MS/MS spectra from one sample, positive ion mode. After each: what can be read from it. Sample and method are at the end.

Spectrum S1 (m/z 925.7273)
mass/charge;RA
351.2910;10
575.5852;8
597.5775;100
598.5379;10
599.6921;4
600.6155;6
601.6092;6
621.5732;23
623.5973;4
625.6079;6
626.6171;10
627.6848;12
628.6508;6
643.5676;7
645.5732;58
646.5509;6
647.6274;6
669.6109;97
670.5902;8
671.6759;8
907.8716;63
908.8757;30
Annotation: Ion formula C59H98NaO6+; adduct and structure open. This scan alone may not settle the call. tR 1620 s.

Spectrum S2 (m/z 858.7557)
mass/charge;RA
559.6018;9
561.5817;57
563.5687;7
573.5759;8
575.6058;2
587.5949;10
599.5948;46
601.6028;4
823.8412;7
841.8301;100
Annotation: Ion formula probably C54H100NO6+. tR 1622 s.

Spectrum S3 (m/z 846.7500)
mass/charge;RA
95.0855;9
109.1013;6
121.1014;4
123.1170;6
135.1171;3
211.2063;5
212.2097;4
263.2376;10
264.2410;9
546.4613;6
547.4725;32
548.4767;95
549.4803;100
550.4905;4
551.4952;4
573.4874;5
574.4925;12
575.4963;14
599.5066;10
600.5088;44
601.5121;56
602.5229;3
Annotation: Ion formula probably C53H98NO6+. What was isolated is the M+2 isotope of that ion. tR 1607 s.

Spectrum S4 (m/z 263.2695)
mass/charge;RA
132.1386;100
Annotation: Ion formula probably C14H35N2O2+. tR 1593 s.
Assigned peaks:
132.1386 = C7H18NO+

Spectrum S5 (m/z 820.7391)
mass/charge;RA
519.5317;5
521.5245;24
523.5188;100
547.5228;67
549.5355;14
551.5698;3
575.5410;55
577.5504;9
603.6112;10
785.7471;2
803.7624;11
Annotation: Ion formula C51H98NO6+; adduct and structure open. This scan alone may not settle the call. tR 1638 s.

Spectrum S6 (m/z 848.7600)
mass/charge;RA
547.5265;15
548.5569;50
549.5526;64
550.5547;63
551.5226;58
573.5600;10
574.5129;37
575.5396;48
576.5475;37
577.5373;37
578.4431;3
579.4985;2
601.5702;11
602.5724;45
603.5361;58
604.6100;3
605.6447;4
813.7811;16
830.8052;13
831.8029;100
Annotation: Ion formula probably C53H100NO6+. What was isolated is the M+2 isotope of that ion. tR 1632 s.

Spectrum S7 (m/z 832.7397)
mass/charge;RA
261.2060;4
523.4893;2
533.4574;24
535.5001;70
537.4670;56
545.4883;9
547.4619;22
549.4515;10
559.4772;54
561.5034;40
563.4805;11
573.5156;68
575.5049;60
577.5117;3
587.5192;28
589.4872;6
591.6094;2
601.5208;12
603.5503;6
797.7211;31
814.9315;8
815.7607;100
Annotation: Ion formula C52H98NO6+; adduct and structure open. tR 1625 s.

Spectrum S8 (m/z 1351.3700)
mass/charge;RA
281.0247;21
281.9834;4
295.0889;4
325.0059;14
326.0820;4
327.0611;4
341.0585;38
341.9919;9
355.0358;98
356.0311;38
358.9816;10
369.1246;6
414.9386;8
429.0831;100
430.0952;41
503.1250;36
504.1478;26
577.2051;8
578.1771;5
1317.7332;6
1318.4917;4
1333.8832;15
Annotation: Likely siloxane background ion. This scan alone may not settle the call. tR 1591 s.

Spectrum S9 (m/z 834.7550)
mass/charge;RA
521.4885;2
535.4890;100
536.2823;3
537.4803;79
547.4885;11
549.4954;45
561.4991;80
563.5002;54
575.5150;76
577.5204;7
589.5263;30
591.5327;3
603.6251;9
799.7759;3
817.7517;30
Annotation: Ion formula C52H100NO6+; adduct and structure open. tR 1647 s.

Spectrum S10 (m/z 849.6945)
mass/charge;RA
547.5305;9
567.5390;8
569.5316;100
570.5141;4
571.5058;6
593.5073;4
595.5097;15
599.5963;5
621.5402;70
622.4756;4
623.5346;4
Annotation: Ion formula probably C53H94NaO6+. tR 1607 s.
Assigned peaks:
599.5963 = C38H79O4+
571.5058 = C36H68NaO3+
569.5316 = C39H69O2+

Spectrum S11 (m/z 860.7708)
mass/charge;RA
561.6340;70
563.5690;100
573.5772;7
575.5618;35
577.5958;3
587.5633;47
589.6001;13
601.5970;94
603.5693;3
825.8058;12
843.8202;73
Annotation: Ion formula probably C54H102NO6+. This scan alone may not settle the call. tR 1649 s.

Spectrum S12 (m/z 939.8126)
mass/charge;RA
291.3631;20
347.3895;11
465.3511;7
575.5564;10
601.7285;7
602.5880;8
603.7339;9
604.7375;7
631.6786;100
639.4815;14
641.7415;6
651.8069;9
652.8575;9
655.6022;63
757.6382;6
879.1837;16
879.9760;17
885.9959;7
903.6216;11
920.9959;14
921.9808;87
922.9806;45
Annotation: Ion formula probably C59H107N2O6+. This ion alone may not settle the call. tR 1641 s.

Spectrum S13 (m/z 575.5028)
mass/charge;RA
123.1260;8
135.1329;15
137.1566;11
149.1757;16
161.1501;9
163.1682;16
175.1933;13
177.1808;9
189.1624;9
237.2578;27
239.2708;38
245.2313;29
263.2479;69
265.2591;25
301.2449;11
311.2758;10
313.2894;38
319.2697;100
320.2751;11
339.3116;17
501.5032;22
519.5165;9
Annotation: Ion formula probably C37H67O4+. tR 1637 s.

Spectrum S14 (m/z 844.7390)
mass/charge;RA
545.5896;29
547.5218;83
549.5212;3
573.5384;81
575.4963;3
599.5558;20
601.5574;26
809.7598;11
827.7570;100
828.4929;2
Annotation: Ion formula C53H98NO6+; adduct and structure open. This scan alone may not settle the call. tR 1603 s.

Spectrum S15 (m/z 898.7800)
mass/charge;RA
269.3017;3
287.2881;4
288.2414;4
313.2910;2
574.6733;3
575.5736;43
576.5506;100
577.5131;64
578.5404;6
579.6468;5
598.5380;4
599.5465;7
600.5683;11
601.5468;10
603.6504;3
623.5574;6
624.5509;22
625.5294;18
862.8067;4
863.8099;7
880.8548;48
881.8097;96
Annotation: Ion formula C57H102NO6+; adduct and structure open. What was isolated is the M+2 isotope of that ion. tR 1631 s.

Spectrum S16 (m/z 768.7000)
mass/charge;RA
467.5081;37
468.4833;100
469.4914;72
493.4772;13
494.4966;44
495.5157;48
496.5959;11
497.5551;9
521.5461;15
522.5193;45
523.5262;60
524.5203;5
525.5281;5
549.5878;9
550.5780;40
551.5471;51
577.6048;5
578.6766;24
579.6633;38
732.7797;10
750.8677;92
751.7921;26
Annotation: Ion formula probably C47H92NO6+. What was isolated is the M+2 isotope of that ion. tR 1598 s.

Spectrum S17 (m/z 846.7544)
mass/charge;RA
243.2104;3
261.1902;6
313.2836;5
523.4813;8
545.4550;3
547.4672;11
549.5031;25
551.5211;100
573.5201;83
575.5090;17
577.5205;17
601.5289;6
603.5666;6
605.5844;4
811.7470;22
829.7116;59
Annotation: Ion formula C53H100NO6+; adduct and structure open. This scan alone may not settle the call. tR 1649 s.

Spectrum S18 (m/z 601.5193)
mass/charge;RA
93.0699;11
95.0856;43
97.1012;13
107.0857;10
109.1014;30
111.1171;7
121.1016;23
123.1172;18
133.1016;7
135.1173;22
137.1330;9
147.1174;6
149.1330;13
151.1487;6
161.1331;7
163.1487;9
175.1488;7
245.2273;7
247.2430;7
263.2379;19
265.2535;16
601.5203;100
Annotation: Ion formula probably C39H69O4+. tR 1637 s.
Assigned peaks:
601.5203 = C39H69O4+ precursor
265.2535 = C18H33O+
263.2379 = C18H31O+
247.2430 = C18H31+
245.2273 = C18H29+
175.1488 = C13H19+
163.1487 = C12H19+
161.1331 = C12H17+
151.1487 = C11H19+
149.1330 = C11H17+
147.1174 = C11H15+
137.1330 = C10H17+
135.1173 = C10H15+
133.1016 = C10H13+
123.1172 = C9H15+
121.1016 = C9H13+
111.1171 = C8H15+
109.1014 = C8H13+
107.0857 = C8H11+
97.1012 = C7H13+
95.0856 = C7H11+
93.0699 = C7H9+

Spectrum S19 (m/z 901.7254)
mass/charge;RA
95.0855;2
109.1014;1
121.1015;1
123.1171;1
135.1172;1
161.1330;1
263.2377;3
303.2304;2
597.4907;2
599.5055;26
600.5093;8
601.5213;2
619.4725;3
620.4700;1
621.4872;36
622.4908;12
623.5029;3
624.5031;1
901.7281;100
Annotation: Ion formula probably C57H98NaO6+. tR 1612 s.
Assigned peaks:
901.7281 = C57H98NaO6+ precursor
601.5213 = C39H69O4+
599.5055 = C39H67O4+
597.4907 = C39H65O4+
303.2304 = C18H32NaO2+
263.2377 = C18H31O+
109.1014 = C8H13+
95.0855 = C7H11+

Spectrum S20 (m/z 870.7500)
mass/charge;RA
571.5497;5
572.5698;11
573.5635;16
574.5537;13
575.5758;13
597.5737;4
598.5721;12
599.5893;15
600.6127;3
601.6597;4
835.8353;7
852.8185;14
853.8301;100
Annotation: Ion formula probably C55H98NO6+. What was isolated is the M+2 isotope of that ion. tR 1585 s.

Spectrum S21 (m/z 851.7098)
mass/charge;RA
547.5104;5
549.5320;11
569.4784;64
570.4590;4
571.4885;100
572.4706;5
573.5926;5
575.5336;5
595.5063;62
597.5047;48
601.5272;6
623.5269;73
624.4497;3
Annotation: Ion formula C53H96NaO6+; adduct and structure open. Class: Glycerolipids. This scan alone may not settle the call. tR 1635 s.
Assigned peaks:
623.5269 = C38H71O6+
597.5047 = C34H70NaO6+
595.5063 = C38H68NaO3+
547.5104 = C36H67O3+

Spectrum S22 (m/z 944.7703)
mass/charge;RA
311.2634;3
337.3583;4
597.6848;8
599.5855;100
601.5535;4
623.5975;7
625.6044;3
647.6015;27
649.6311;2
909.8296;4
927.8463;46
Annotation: Ion formula probably C61H102NO6+. tR 1589 s.
Assigned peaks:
623.5975 = C40H79O4+

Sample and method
Instrument: LTQ Velos ETD
Sample: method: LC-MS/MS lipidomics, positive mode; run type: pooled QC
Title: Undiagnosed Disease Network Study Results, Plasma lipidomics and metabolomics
